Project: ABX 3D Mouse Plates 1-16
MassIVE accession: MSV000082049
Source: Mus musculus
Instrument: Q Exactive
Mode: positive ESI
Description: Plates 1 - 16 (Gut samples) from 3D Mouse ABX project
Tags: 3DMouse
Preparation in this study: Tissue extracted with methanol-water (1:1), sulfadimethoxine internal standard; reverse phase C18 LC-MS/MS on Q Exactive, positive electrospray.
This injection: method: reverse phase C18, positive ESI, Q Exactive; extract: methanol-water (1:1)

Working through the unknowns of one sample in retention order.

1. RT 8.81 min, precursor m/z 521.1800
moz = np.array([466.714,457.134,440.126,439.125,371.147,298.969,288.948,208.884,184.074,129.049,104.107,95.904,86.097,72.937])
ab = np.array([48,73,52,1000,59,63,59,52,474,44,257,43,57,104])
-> Small ions: 104.107 C5H14NO+, 86.097 C5H12N+. Often a marker: 104.107 (choline); isomers are possible. No confident formula. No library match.

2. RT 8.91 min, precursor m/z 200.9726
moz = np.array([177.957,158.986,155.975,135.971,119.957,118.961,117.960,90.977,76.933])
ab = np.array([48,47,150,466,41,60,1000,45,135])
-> Reads as inorganic or metal-containing ion.

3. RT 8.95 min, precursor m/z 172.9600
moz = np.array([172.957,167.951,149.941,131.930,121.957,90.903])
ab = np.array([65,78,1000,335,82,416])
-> Reads as inorganic or metal-containing ion.

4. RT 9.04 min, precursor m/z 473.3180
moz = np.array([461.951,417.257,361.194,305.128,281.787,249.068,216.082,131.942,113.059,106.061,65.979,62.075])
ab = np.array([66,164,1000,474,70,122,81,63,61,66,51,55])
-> Ion C29H46O3P+, likely [M+H]+ of C29H45O3P; structure open.
Peak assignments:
m/z 249.068 C13H14O3P+
m/z 361.194 C21H30O3P+
m/z 417.257 C25H38O3P+ (C4H8 lost)
Chance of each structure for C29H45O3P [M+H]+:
CC(C)(C)c1ccc(OP(C)(=O)Oc2ccc(C(C)(C)C)cc2C(C)(C)C)c(C(C)(C)C)c1 25%
bis(2,4-ditert-butylphenyl) methyl phosphite, COP(Oc1ccc(C(C)(C)C)cc1C(C)(C)C)Oc1ccc(C(C)(C)C)cc1C(C)(C)C 14%
Cc1cc(C(C)(C)C)c(OP(O)Oc2ccc(C(C)(C)C)cc2C(C)(C)C)c(C(C)(C)C)c1 11%
something else 50%

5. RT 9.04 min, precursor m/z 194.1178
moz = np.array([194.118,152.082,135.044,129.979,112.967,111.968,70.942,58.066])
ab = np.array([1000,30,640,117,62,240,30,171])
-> The ion is C11H16NO2+. A better scan would help confirm this.
Peak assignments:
m/z 58.066 C3H8N+
m/z 135.044 C8H7O2+ (C3H9N lost)
m/z 194.118 C11H16NO2+ precursor
Chance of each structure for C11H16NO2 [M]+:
(4-carboxyphenyl)methyl-trimethylazanium, C[N+](C)(C)Cc1ccc(C(=O)O)cc1 47%
something else 53%

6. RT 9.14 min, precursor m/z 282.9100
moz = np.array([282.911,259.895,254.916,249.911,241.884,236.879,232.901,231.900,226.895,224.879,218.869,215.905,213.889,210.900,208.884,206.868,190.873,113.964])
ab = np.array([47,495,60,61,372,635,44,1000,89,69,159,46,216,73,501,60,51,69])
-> Reads as inorganic or metal-containing ion.

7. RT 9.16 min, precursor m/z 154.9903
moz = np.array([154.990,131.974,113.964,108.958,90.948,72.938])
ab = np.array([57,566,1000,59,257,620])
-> Reads as inorganic or metal-containing ion.

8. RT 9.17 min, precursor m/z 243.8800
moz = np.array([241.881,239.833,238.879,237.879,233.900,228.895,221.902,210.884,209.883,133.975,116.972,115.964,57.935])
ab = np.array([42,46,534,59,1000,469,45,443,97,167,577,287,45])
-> Reads as inorganic or metal-containing ion.

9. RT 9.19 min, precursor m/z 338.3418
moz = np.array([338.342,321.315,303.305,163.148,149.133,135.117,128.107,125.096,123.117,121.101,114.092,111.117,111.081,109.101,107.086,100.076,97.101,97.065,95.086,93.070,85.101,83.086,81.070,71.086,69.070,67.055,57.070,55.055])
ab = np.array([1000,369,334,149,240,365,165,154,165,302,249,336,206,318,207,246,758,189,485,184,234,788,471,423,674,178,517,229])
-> Ion C22H44NO+, likely [M+H]+ of C22H43NO; structure open. Likely class: Fatty Acyls.
Peak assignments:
m/z 55.055 C4H7+
m/z 57.070 C4H9+
m/z 67.055 C5H7+
m/z 69.070 C5H9+
m/z 71.086 C5H11+
m/z 81.070 C6H9+
m/z 83.086 C6H11+
m/z 85.101 C6H13+
m/z 93.070 C7H9+
m/z 95.086 C7H11+
m/z 97.065 C6H9O+
m/z 97.101 C7H13+
m/z 100.076 C5H10NO+
m/z 107.086 C8H11+
m/z 109.101 C8H13+
m/z 111.081 C7H11O+
m/z 111.117 C8H15+
m/z 114.092 C6H12NO+
m/z 121.101 C9H13+
m/z 123.117 C9H15+
m/z 125.096 C8H13O+
m/z 128.107 C7H14NO+
m/z 135.117 C10H15+
m/z 149.133 C11H17+
m/z 163.148 C12H19+
m/z 303.305 C22H39+ (H2O + NH3 lost)
m/z 321.315 C22H41O+ (NH3 lost)
m/z 338.342 C22H44NO+ precursor

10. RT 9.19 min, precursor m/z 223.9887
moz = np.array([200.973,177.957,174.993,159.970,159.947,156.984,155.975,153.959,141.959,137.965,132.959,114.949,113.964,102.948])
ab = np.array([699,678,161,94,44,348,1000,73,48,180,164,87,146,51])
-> Reads as inorganic or metal-containing ion.

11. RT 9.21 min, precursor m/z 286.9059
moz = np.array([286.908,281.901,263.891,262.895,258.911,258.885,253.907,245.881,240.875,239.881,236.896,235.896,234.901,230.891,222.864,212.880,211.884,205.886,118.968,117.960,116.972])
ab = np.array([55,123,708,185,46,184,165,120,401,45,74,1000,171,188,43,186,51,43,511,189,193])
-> Reads as inorganic or metal-containing ion.

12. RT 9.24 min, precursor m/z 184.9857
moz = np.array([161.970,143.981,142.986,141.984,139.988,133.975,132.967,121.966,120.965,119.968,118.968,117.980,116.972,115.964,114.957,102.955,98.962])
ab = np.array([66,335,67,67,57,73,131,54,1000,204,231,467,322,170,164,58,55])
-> Reads as inorganic or metal-containing ion. A better scan would help confirm this.

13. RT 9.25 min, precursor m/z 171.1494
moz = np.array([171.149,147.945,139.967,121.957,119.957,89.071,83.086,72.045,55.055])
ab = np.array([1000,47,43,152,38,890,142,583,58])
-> Ion C9H19N2O+, likely [M+H]+ of C9H18N2O; structure open.
Peak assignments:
m/z 55.055 C4H7+
m/z 72.045 C3H6NO+ (C6H13N lost)
m/z 83.086 C6H11+ (C3H8N2O lost)
m/z 89.071 C3H9N2O+ (C6H10 lost)
m/z 171.149 C9H19N2O+ precursor
Chance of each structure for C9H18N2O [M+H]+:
3-Cyclohexyl-1,1-dimethylurea, CN(C)C(=O)NC1CCCCC1 27%
something else 73%

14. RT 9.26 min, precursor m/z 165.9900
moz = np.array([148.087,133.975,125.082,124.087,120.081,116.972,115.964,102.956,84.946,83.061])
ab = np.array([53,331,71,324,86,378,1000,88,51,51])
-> Reads as inorganic or metal-containing ion.

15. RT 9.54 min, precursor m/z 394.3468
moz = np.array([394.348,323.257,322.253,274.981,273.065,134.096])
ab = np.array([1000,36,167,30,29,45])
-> [M+H]+ of C28H43N; best candidate, uncertain: DODPA, CC(C)(C)CC(C)(C)c1ccc(Nc2ccc(C(C)(C)CC(C)(C)C)cc2)cc1. Likely class: Benzene and substituted derivatives.
Peak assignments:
m/z 134.096 C9H12N+
m/z 322.253 C23H32N+ (C5H12 lost)
m/z 394.348 C28H44N+ precursor
Chance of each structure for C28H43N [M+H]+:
DODPA, CC(C)(C)CC(C)(C)c1ccc(Nc2ccc(C(C)(C)CC(C)(C)C)cc2)cc1 66%
CCCCCC(C)(C)c1ccc(Nc2ccc(C(C)(C)CCCCC)cc2)cc1 4%
CCC(C)(C)C(C)(C)c1ccc(Nc2ccc(C(C)(C)C(C)(C)CC)cc2)cc1 3%
something else 27%

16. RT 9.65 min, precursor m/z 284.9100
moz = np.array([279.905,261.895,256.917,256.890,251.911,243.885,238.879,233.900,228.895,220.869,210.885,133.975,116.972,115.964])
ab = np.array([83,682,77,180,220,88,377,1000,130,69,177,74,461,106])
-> Reads as inorganic or metal-containing ion.

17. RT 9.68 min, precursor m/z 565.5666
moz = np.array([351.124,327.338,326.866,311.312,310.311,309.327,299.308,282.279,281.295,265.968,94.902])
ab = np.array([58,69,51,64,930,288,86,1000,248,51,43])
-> [M+H]+ of C36H72N2O2; probably N-[2-(hexadecanoylamino)ethyl]octadecanamide, CCCCCCCCCCCCCCCCCC(=O)NCCNC(=O)CCCCCCCCCCCCCCC or a near isomer.
Peak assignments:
m/z 281.295 C18H37N2+
m/z 282.279 C18H36NO+
m/z 309.327 C20H41N2+
m/z 310.311 C20H40NO+
m/z 327.338 C20H43N2O+
Chance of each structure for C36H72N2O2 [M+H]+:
N-[2-(hexadecanoylamino)ethyl]octadecanamide, CCCCCCCCCCCCCCCCCC(=O)NCCNC(=O)CCCCCCCCCCCCCCC 73%
something else 27%

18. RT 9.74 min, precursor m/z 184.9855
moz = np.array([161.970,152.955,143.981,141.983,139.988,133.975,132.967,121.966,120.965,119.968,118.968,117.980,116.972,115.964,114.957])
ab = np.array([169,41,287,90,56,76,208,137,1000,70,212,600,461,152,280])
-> Reads as inorganic or metal-containing ion. A better scan would help confirm this.

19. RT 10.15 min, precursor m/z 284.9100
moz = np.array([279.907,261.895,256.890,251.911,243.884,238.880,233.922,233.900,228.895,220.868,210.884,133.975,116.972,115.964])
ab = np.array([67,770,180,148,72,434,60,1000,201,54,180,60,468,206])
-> Reads as inorganic or metal-containing ion.
